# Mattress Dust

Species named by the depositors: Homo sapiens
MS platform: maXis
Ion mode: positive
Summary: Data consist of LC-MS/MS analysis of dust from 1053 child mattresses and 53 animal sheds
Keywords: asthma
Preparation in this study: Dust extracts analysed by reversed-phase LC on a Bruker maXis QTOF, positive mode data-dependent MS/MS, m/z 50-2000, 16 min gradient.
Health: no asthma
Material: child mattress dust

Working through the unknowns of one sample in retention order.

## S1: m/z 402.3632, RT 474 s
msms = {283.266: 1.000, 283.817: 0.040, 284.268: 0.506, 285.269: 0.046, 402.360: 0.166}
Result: Composition C23H48NO4+; not identified further. Much of the strong signal is not assigned to this ion.

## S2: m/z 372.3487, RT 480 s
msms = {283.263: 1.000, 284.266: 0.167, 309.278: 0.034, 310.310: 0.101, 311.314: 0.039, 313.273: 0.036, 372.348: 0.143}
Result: C22H46NO3+; most likely C22H45NO3 as [M+H]+. No structure assigned.
Ranked candidates for C22H46NO3 [M]+: 2-hexadecanoyloxyethyl-(2-hydroxyethyl)-dimethylazanium, CCCCCCCCCCCCCCCC(=O)OCC[N+](C)(C)CCO, p=0.11 | none of these, p=0.89
Fragment ions: 283.263 C18H35O2+ (loss of C4H11NO) | 310.310 C20H40NO+ (loss of C2H6O2) | 372.348 C22H46NO3+ precursor

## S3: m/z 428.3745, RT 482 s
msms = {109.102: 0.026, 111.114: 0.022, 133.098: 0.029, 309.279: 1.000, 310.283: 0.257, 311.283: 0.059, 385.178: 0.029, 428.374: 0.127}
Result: [M]+ of C25H50NO4; a weak lead is CCCCCCCCC=CCCCCCCCC(=O)OCC[N+](C)(CCO)CCO or something close to it.
Ranked candidates for C25H50NO4 [M]+: CCCCCCCCC=CCCCCCCCC(=O)OCC[N+](C)(CCO)CCO, p=0.59 | none of these, p=0.41
Fragment ions: 309.279 C20H37O2+ (loss of C5H13NO2) | 428.374 C25H50NO4+ precursor

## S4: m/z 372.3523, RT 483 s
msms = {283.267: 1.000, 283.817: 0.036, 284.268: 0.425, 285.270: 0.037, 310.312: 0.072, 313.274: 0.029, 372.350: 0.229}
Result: Composition C22H46NO3+; not identified further. Much of the strong signal is not assigned to this ion.

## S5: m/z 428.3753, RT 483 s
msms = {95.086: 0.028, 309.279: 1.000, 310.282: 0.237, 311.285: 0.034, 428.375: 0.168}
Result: [M]+ of C25H50NO4; a weak lead is CCCCCCCCC=CCCCCCCCC(=O)OCC[N+](C)(CCO)CCO or something close to it.
Ranked candidates for C25H50NO4 [M]+: CCCCCCCCC=CCCCCCCCC(=O)OCC[N+](C)(CCO)CCO, p=0.59 | none of these, p=0.41
Fragment ions: 309.279 C20H37O2+ (loss of C5H13NO2) | 428.375 C25H50NO4+ precursor

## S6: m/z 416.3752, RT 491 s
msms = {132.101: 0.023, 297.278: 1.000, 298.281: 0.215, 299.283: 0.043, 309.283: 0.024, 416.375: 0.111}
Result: Best ion formula, uncertain: C24H50NO4+.
Ranked candidates for C24H50NO4 [M]+: CCCCCCCCCCCCCCCCC(=O)OCC[N+](C)(CCO)CCO (in silico), p=0.11 | none of these, p=0.89
Fragment ions: 297.278 C19H37O2+ (loss of C5H13NO2) | 416.375 C24H50NO4+ precursor

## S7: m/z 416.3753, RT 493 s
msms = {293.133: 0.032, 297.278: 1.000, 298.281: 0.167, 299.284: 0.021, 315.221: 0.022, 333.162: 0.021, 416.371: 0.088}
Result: Best ion formula, uncertain: C24H50NO4+.
Ranked candidates for C24H50NO4 [M]+: CCCCCCCCCCCCCCCCC(=O)OCC[N+](C)(CCO)CCO (in silico), p=0.11 | none of these, p=0.89
Fragment ions: 297.278 C19H37O2+ (loss of C5H13NO2) | 416.371 C24H50NO4+ precursor

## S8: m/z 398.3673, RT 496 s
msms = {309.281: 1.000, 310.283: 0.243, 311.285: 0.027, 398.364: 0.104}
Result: [M]+ of C24H48NO3; a weak lead is CCCCCCCCC=CCCCCCCCC(=O)OCC[N+](C)(C)CCO or something close to it. Likely class: Fatty Acyls.
Ranked candidates for C24H48NO3 [M]+: CCCCCCCCC=CCCCCCCCC(=O)OCC[N+](C)(C)CCO, p=0.58 | none of these, p=0.42
Fragment ions: 309.281 C20H37O2+ (loss of C4H11NO) | 398.364 C24H48NO3+ precursor

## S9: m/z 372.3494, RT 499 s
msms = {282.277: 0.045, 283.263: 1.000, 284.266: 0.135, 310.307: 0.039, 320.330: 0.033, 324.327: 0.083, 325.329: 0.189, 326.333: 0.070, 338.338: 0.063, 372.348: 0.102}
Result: Likely 2-hexadecanoyloxyethyl-(2-hydroxyethyl)-dimethylazanium, CCCCCCCCCCCCCCCC(=O)OCC[N+](C)(C)CCO or a close isomer (C22H46NO3, [M]+).
Ranked candidates for C22H46NO3 [M]+: 2-hexadecanoyloxyethyl-(2-hydroxyethyl)-dimethylazanium, CCCCCCCCCCCCCCCC(=O)OCC[N+](C)(C)CCO, p=0.71 | none of these, p=0.29
Fragment ions: 282.277 C18H36NO+ (loss of C4H10O2) | 283.263 C18H35O2+ (loss of C4H11NO) | 324.327 C21H42NO+ (loss of CH4O2) | 372.348 C22H46NO3+ precursor

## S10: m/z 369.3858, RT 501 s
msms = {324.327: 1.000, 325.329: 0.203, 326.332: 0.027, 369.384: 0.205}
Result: Likely Stearamidopropyl dimethylamine, CCCCCCCCCCCCCCCCCC(=O)NCCCN(C)C or a close isomer (C23H48N2O, [M+H]+). Likely class: Fatty Acyls.
Ranked candidates for C23H48N2O [M+H]+: Stearamidopropyl dimethylamine, CCCCCCCCCCCCCCCCCC(=O)NCCCN(C)C, p=0.80 | none of these, p=0.20
Fragment ions: 324.327 C21H42NO+ (loss of C2H7N) | 369.384 C23H49N2O+ precursor

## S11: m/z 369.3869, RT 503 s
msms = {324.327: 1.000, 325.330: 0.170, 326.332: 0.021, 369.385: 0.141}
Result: Likely Stearamidopropyl dimethylamine, CCCCCCCCCCCCCCCCCC(=O)NCCCN(C)C or a close isomer (C23H48N2O, [M+H]+). Likely class: Fatty Acyls.
Ranked candidates for C23H48N2O [M+H]+: Stearamidopropyl dimethylamine, CCCCCCCCCCCCCCCCCC(=O)NCCCN(C)C, p=0.80 | none of these, p=0.20
Fragment ions: 324.327 C21H42NO+ (loss of C2H7N) | 369.385 C23H49N2O+ precursor

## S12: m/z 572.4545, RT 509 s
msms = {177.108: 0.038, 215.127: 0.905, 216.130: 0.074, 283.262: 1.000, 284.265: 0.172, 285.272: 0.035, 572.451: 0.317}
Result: Best ion formula, uncertain: C32H62NO7+.
Ranked candidates for C32H62NO7 [M]+: CCCCCCCCCCCCCCCC(=O)OCC[N+](C)(CCO)CCOC(=O)CCCCCCCC(=O)O (in silico), p=0.14 | none of these, p=0.86
Fragment ions: 215.127 C11H19O4+ | 283.262 C18H35O2+ | 572.451 C32H62NO7+ precursor

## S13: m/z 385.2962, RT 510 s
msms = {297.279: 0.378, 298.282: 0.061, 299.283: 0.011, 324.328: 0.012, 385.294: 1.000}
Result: Tentative formulas, best first: C23H37N4O+ 0.12. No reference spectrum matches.

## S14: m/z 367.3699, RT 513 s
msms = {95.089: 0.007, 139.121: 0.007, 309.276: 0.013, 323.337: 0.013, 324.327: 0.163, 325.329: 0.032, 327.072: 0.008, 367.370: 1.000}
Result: Tentative formulas, best first: C23H47N2O+ 0.11. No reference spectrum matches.

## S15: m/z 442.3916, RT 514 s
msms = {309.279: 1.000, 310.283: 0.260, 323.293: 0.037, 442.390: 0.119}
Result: Tentative formulas, best first: C26H52NO4+ 0.59. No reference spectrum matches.

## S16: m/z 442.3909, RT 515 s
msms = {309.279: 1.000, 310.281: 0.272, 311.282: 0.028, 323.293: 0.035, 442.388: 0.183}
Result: Tentative formulas, best first: C26H52NO4+ 0.12. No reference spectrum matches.

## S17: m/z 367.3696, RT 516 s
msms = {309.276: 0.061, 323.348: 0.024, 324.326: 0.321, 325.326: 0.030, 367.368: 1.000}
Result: Best ion formula, uncertain: C23H47N2O+. This ion alone may not settle the call.
Fragment ions: 324.326 C21H42NO+ (loss of C2H5N) | 367.368 C23H47N2O+ precursor

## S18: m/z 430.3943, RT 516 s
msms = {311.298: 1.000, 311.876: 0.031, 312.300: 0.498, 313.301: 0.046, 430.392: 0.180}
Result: Best ion formula, uncertain: C25H52NO4+. A better scan would help confirm this. Much of the strong signal is not assigned to this ion.

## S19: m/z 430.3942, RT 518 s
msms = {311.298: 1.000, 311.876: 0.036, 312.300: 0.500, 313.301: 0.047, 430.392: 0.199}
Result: Composition C25H52NO4+; not identified further. Much of the strong signal is not assigned to this ion.

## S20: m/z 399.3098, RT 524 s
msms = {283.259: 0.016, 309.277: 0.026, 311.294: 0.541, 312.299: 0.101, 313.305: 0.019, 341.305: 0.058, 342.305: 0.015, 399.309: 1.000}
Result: Tentative formulas, best first: C23H43O5+ 0.66. The first would be C23H42O5 as [M+H]+. Under C23H43O5+: main product ions: 341.305 C21H41O3+, 311.294 C20H39O2+, 309.277 C20H37O2+. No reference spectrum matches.

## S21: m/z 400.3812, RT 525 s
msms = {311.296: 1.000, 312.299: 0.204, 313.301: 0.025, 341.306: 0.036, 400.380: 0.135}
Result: [M]+ of C24H50NO3; a weak lead is 2-hydroxyethyl-dimethyl-(2-octadecanoyloxyethyl)azanium, CCCCCCCCCCCCCCCCCC(=O)OCC[N+](C)(C)CCO or something close to it.
Ranked candidates for C24H50NO3 [M]+: 2-hydroxyethyl-dimethyl-(2-octadecanoyloxyethyl)azanium, CCCCCCCCCCCCCCCCCC(=O)OCC[N+](C)(C)CCO, p=0.59 | none of these, p=0.41
Fragment ions: 311.296 C20H39O2+ (loss of C4H11NO) | 400.380 C24H50NO3+ precursor

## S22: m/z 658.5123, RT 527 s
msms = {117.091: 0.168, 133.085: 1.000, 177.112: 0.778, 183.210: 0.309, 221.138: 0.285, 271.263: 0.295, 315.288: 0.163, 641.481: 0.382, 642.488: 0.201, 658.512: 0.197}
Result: [M+NH4]+ of C33H68O11; a weak lead is C13-Alcohol-10-ethoxylate, CCCCCCCCCCCCCOCCOCCOCCOCCOCCOCCOCCOCCOCCOCCO or something close to it. Likely class: Organooxygen compounds.
Ranked candidates for C33H68O11 [M+NH4]+: C13-Alcohol-10-ethoxylate, CCCCCCCCCCCCCOCCOCCOCCOCCOCCOCCOCCOCCOCCOCCO, p=0.40 | CC(C)CCCCCCCCCCOCCOCCOCCOCCOCCOCCOCCOCCOCCOCCO, p=0.07 | none of these, p=0.53
Fragment ions: 117.091 C6H13O2+ | 133.085 C6H13O3+ | 183.210 C13H27+ | 221.138 C10H21O5+ | 271.263 C17H35O2+ | 315.288 C19H39O3+ | 641.481 C33H69O11+ (loss of NH3) | 658.512 C33H72NO11+ precursor

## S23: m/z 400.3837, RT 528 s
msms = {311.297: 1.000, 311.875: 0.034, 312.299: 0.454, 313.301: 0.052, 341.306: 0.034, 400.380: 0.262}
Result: [M]+ of C24H50NO3; a weak lead is 2-hydroxyethyl-dimethyl-(2-octadecanoyloxyethyl)azanium, CCCCCCCCCCCCCCCCCC(=O)OCC[N+](C)(C)CCO or something close to it.
Ranked candidates for C24H50NO3 [M]+: 2-hydroxyethyl-dimethyl-(2-octadecanoyloxyethyl)azanium, CCCCCCCCCCCCCCCCCC(=O)OCC[N+](C)(C)CCO, p=0.59 | none of these, p=0.41
Fragment ions: 311.297 C20H39O2+ (loss of C4H11NO) | 400.380 C24H50NO3+ precursor

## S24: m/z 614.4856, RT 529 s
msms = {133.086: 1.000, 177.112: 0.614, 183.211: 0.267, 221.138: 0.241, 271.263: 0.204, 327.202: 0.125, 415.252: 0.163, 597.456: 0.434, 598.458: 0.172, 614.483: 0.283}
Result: [M+NH4]+ of C31H64O10; a weak lead is CCCCCCCCCCCCCOCCOCCOCCOCCOCCOCCOCCOCCOCCO or something close to it. Likely class: Organooxygen compounds.
Ranked candidates for C31H64O10 [M+NH4]+: CCCCCCCCCCCCCOCCOCCOCCOCCOCCOCCOCCOCCOCCO, p=0.37 | CC(C)CCCCCCCCCCOCCOCCOCCOCCOCCOCCOCCOCCOCCO, p=0.06 | CCCCCCCCCCC(C)COCCOCCOCCOCCOCCOCCOCCOCCOCCO, p=0.04 | none of these, p=0.53
Fragment ions: 133.086 C6H13O3+ | 183.211 C13H27+ | 221.138 C10H21O5+ | 271.263 C17H35O2+ | 327.202 C14H31O8+ | 415.252 C18H39O10+ (loss of C13H29N) | 597.456 C31H65O10+ (loss of NH3) | 614.483 C31H68NO10+ precursor

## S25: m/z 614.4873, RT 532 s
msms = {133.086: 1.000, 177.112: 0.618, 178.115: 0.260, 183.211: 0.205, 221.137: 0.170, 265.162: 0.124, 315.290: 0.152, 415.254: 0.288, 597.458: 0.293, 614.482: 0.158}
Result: [M+NH4]+ of C31H64O10; a weak lead is CCCCCCCCCCCCCOCCOCCOCCOCCOCCOCCOCCOCCOCCO or something close to it. Likely class: Organooxygen compounds.
Ranked candidates for C31H64O10 [M+NH4]+: CCCCCCCCCCCCCOCCOCCOCCOCCOCCOCCOCCOCCOCCO, p=0.37 | CC(C)CCCCCCCCCCOCCOCCOCCOCCOCCOCCOCCOCCOCCO, p=0.06 | CCCCCCCCCCC(C)COCCOCCOCCOCCOCCOCCOCCOCCOCCO, p=0.04 | none of these, p=0.53
Fragment ions: 133.086 C6H13O3+ | 183.211 C13H27+ | 221.137 C10H21O5+ | 265.162 C12H25O6+ | 315.290 C19H39O3+ | 415.254 C18H39O10+ (loss of C13H29N) | 597.458 C31H65O10+ (loss of NH3) | 614.482 C31H68NO10+ precursor

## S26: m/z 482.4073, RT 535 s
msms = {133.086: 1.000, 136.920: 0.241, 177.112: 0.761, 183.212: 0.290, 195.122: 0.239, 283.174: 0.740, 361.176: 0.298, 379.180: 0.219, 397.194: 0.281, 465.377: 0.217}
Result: C25H56NO7+; most likely C25H52O7 as [M+NH4]+. No structure assigned.
Ranked candidates for C25H52O7 [M+NH4]+: CCCCCCCCCCCCCOCCOCCOCCOCCOCCOCCO, p=0.24 | CCCCCCCCCCCC(C)OCCOCCOCCOCCOCCOCCO (in silico), p=0.08 | none of these, p=0.68
Fragment ions: 183.212 C13H27+ | 195.122 C8H19O5+ | 283.174 C12H27O7+ (loss of C13H29N) | 465.377 C25H53O7+ (loss of NH3)

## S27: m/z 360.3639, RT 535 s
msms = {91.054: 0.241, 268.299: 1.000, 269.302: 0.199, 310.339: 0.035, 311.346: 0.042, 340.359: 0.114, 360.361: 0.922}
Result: Likely Cetalkonium, CCCCCCCCCCCCCCCC[N+](C)(C)Cc1ccccc1 or a close isomer (C25H46N, [M]+).
Ranked candidates for C25H46N [M]+: Cetalkonium, CCCCCCCCCCCCCCCC[N+](C)(C)Cc1ccccc1, p=0.83 | none of these, p=0.17
Fragment ions: 91.054 C7H7+ | 268.299 C18H38N+ (loss of C7H8) | 360.361 C25H46N+ precursor

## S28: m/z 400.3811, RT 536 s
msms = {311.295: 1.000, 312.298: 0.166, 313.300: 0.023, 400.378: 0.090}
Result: [M]+ of C24H50NO3; a weak lead is 2-hydroxyethyl-dimethyl-(2-octadecanoyloxyethyl)azanium, CCCCCCCCCCCCCCCCCC(=O)OCC[N+](C)(C)CCO or something close to it.
Ranked candidates for C24H50NO3 [M]+: 2-hydroxyethyl-dimethyl-(2-octadecanoyloxyethyl)azanium, CCCCCCCCCCCCCCCCCC(=O)OCC[N+](C)(C)CCO, p=0.59 | none of these, p=0.41
Fragment ions: 311.295 C20H39O2+ (loss of C4H11NO) | 400.378 C24H50NO3+ precursor

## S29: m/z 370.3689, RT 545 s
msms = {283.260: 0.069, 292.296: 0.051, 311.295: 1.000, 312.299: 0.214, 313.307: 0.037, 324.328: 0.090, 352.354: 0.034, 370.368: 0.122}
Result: Likely Choline stearate, CCCCCCCCCCCCCCCCCC(=O)OCC[N+](C)(C)C or a close isomer (C23H48NO2, [M]+). Likely class: Organonitrogen compounds.
Ranked candidates for C23H48NO2 [M]+: Choline stearate, CCCCCCCCCCCCCCCCCC(=O)OCC[N+](C)(C)C, p=0.79 | none of these, p=0.21
Fragment ions: 283.260 C18H35O2+ (loss of C5H13N) | 311.295 C20H39O2+ (loss of C3H9N) | 324.328 C21H42NO+ (loss of C2H6O) | 370.368 C23H48NO2+ precursor

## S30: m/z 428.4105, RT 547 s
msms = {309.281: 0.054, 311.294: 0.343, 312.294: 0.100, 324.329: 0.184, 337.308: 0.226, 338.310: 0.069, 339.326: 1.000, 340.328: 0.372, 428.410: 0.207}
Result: C26H54NO3+; most likely C26H54NO3 as [M]+. No structure assigned.
Ranked candidates for C26H54NO3 [M]+: CCCCCCCCCCCCCCCCCCCC(=O)OCC[N+](C)(C)CCO (in silico), p=0.17 | none of these, p=0.83
Fragment ions: 311.294 C20H39O2+ (loss of C6H15NO) | 324.329 C21H42NO+ (loss of C5H12O2) | 339.326 C22H43O2+ (loss of C4H11NO) | 428.410 C26H54NO3+ precursor
